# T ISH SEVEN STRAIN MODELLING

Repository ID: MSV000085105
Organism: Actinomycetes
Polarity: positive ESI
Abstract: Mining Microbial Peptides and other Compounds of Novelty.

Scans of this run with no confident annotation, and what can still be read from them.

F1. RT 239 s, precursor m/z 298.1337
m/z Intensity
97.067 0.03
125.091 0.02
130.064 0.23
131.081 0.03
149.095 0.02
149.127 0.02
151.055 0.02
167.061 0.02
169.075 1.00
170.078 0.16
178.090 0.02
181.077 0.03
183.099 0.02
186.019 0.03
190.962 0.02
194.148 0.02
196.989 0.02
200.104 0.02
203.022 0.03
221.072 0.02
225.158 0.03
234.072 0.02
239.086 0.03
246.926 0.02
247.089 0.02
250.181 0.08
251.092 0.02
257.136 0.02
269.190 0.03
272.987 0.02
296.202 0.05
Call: Best ion formula, uncertain: C20H16N3+.
Peak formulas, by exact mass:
- 169.075 C11H9N2+ loss of C9H7N
- 130.064 C9H8N+ loss of C11H8N2

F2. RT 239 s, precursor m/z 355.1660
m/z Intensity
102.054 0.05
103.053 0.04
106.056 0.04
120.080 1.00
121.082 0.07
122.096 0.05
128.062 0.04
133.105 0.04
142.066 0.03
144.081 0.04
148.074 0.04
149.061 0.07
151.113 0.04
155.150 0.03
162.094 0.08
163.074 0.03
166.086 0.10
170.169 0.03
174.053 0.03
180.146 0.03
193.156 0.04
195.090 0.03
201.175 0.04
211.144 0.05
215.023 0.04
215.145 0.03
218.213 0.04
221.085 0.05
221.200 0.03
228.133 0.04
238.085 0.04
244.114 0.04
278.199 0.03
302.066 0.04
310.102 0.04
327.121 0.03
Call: Ion C20H23N2O4+, likely [M+H]+ of C20H22N2O4; structure open. Class: Carboxylic acids and derivatives.
Peak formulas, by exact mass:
- 166.086 C9H12NO2+ loss of C11H11NO2
- 151.113 C10H15O+
- 149.061 C9H9O2+
- 122.096 C8H12N+
- 120.080 C8H10N+
- 102.054 C4H8NO2+
Possible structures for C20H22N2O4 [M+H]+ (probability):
- 0.38 CC(=O)NC(Cc1ccccc1)C(=O)NC(Cc1ccccc1)C(=O)O
- 0.05 O=C(Cc1ccccc1)NCCC(=O)NC(Cc1ccccc1)C(=O)O
- 0.57 none of these

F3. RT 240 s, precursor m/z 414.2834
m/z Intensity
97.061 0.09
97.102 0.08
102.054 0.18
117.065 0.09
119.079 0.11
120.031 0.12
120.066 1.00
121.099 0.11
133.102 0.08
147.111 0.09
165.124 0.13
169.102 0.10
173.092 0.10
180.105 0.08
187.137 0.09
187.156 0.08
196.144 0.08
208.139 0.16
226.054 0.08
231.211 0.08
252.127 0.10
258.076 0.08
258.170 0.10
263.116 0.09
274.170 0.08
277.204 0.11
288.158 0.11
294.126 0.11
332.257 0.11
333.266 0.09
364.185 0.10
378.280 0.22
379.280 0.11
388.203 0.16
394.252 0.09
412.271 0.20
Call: Best ion formula, uncertain: C22H40NO6+.

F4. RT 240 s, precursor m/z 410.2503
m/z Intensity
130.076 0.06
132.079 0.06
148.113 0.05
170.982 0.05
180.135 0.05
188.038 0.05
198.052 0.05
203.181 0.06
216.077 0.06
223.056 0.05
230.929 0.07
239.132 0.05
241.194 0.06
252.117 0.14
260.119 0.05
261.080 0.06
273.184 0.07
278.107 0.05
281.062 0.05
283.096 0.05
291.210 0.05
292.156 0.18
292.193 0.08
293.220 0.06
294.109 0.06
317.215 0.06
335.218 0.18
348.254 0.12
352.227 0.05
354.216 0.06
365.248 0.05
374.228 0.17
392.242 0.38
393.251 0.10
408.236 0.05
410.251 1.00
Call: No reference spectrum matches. Formula: undetermined. Precursor loses 2 H2O to 374.228, C2H5NO2 to 335.218.

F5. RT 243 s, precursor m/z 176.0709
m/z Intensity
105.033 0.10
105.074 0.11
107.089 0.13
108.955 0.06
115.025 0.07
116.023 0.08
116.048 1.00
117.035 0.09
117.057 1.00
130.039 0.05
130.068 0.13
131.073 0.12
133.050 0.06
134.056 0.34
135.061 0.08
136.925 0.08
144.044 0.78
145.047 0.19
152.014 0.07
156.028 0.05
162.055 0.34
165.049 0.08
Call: Best ion formula, uncertain: C10H10NO2+. This ion alone may not settle the call.
Peak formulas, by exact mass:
- 162.055 C9H8NO2+ loss of CH2
- 144.044 C9H6NO+ loss of CH4O
- 105.033 C7H5O+ loss of C3H5NO

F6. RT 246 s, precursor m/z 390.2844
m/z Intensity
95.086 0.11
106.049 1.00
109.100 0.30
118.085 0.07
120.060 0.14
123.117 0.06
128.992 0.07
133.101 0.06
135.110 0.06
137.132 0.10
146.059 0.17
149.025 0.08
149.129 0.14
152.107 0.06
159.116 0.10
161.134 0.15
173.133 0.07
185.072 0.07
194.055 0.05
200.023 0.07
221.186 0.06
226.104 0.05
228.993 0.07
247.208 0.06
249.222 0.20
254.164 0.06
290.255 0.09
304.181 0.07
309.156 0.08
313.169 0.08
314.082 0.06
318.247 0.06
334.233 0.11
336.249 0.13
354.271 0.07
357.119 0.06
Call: Best ion formula, uncertain: C20H40NO6+.
Peak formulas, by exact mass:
- 249.222 C17H29O+ loss of C3H11NO5
- 173.133 C13H17+
- 159.116 C12H15+
- 152.107 C9H14NO+
- 137.132 C10H17+
- 133.101 C10H13+
- 123.117 C9H15+
- 109.100 C8H13+
- 95.086 C7H11+

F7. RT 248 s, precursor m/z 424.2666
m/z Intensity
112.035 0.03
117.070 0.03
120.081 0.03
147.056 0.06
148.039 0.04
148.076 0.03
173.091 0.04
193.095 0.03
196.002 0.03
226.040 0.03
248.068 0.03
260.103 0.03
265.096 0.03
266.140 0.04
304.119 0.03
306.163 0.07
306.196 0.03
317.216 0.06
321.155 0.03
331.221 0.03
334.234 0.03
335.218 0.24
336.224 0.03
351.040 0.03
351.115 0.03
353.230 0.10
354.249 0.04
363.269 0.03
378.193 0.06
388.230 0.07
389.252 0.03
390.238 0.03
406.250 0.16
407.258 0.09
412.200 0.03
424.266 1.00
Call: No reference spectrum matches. Formula: undetermined. Fragments with one fitting formula: 120.081 C8H10N+, 117.070 C9H9+.

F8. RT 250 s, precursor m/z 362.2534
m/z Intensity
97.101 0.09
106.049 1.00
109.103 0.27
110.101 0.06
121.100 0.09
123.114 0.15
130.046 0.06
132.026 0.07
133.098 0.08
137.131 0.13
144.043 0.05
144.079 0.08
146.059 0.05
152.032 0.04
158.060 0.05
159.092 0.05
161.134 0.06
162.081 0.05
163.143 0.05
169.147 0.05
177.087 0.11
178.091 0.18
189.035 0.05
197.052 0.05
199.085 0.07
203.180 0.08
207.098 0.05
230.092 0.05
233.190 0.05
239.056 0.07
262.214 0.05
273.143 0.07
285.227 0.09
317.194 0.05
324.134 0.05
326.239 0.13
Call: Best ion formula, uncertain: C18H36NO6+.
Peak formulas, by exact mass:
- 317.194 C16H29O6+ loss of C2H7N
- 262.214 C17H28NO+ loss of CH8O5
- 233.190 C16H25O+ loss of C2H11NO5
- 203.180 C15H23+ loss of C3H13NO6
- 158.060 C10H8NO+
- 137.131 C10H17+
- 121.100 C9H13+
- 97.101 C7H13+

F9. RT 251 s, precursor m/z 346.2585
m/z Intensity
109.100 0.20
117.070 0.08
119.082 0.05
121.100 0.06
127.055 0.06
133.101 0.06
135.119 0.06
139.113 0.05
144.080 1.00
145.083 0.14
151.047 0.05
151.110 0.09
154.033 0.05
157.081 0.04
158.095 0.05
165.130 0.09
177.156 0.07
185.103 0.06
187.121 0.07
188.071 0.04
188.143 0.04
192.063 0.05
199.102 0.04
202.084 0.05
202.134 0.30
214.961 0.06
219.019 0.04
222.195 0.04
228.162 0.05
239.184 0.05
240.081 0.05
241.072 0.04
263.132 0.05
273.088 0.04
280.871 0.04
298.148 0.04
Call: Best ion formula, uncertain: C18H36NO5+. The call may need more than this one scan.
Peak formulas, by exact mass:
- 188.143 C13H18N+ loss of C5H18O5
- 158.095 C11H12N+ loss of C7H24O5
- 133.101 C10H13+
- 127.055 C10H7+
- 121.100 C9H13+
- 117.070 C9H9+
- 109.100 C8H13+

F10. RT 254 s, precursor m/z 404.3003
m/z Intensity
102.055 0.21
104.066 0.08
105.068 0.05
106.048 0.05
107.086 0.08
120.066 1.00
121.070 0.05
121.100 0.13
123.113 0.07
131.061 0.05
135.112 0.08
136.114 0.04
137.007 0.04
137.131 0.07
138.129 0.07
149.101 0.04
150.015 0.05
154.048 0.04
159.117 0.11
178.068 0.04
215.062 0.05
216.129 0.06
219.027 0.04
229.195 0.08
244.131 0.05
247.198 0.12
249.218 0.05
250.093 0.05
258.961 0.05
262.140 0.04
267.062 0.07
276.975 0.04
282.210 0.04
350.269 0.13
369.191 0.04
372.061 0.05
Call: Best ion formula, uncertain: C21H42NO6+.
Peak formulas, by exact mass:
- 350.269 C21H36NO3+ loss of 3 H2O
- 159.117 C12H15+
- 137.131 C10H17+
- 137.007 C3H5O6+
- 121.100 C9H13+
- 120.066 C4H10NO3+
- 107.086 C8H11+
- 102.055 C4H8NO2+

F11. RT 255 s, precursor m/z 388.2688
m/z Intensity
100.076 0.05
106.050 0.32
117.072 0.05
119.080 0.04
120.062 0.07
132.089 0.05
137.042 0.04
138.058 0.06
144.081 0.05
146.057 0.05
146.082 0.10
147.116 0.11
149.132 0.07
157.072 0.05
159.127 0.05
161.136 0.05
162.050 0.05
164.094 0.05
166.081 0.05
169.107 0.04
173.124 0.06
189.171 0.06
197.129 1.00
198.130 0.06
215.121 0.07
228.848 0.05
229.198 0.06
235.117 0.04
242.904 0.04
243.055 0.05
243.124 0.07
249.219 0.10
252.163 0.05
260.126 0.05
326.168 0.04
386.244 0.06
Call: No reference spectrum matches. Formula: undetermined. Fragments with one fitting formula: 149.132 C11H17+, 144.081 C10H10N+, 106.050 C3H8NO3+, 100.076 C5H10NO+.

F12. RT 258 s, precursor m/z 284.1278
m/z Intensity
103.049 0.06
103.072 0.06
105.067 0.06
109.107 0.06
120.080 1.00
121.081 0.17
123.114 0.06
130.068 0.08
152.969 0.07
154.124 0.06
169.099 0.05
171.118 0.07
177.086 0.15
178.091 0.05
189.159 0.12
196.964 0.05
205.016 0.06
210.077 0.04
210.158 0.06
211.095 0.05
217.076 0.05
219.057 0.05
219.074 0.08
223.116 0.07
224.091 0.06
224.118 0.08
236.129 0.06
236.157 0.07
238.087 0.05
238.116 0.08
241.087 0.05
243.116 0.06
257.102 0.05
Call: Tentatively O=C(Cc1ccccc1)NC(Cc1ccccc1)C(=O)O or a related isomer (C17H17NO3, [M+H]+).
Peak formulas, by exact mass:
- 241.087 C15H13O3+ loss of C2H5N
- 238.087 C15H12NO2+ loss of C2H6O
- 120.080 C8H10N+ loss of C9H8O3
Possible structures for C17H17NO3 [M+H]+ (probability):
- 0.43 O=C(Cc1ccccc1)NC(Cc1ccccc1)C(=O)O
- 0.57 none of these

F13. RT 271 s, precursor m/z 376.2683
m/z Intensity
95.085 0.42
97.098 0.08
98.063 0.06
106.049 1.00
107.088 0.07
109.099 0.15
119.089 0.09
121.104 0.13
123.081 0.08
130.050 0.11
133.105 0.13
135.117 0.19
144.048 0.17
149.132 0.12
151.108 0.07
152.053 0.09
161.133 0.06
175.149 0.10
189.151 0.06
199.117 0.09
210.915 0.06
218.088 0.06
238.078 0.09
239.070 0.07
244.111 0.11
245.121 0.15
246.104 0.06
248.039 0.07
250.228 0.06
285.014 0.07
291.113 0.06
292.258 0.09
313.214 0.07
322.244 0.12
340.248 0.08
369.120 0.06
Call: Best ion formula, uncertain: C19H38NO6+.
Peak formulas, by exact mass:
- 340.248 C19H34NO4+ loss of 2 H2O
- 175.149 C13H19+
- 161.133 C12H17+
- 149.132 C11H17+
- 135.117 C10H15+
- 130.050 C5H8NO3+
- 123.081 C8H11O+
- 106.049 C3H8NO3+
- 95.085 C7H11+

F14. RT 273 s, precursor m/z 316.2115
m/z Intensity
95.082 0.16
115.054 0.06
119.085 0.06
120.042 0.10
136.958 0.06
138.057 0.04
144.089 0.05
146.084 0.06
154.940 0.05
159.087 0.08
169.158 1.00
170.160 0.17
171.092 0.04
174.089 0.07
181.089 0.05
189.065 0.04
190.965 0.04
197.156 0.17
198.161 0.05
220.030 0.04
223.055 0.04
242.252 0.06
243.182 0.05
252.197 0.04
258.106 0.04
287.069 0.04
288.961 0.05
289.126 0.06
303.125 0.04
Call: Best ion formula, uncertain: C16H30NO5+.
Peak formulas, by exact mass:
- 252.197 C15H26NO2+ loss of CH2O2 + H2O
- 169.158 C11H21O+ loss of C5H9NO4
- 119.085 C9H11+ loss of C7H19NO5
- 115.054 C9H7+

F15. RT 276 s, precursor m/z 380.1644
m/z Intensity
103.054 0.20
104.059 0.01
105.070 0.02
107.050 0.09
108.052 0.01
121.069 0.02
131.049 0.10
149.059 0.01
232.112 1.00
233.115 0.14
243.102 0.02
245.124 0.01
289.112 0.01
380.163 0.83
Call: Ion C26H22NO2+, likely [M]+ of C26H22NO2; structure open.
Peak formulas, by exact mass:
- 380.163 C26H22NO2+ (precursor)
- 232.112 C17H14N+ loss of C9H8O2
- 131.049 C9H7O+
- 107.050 C7H7O+
- 103.054 C8H7+
Possible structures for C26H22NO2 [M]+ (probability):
- 0.07 O=C(O)C(Cc1ccccc1)[n+]1cc(-c2ccccc2)cc(-c2ccccc2)c1 (in silico)
- 0.05 O=C(O)C(Cc1ccccc1)[n+]1c(-c2ccccc2)cccc1-c1ccccc1 (in silico)
- 0.88 none of these

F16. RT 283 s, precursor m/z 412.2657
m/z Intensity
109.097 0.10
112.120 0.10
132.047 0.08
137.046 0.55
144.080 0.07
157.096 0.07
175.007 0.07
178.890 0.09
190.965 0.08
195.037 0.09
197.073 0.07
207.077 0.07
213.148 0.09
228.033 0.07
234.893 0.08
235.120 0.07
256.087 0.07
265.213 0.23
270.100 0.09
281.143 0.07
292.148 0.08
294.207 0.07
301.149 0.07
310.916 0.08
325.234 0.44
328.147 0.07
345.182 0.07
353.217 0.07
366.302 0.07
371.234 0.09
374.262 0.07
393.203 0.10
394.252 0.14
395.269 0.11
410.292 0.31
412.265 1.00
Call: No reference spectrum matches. Formula: undetermined. Precursor loses H2O to 394.252.
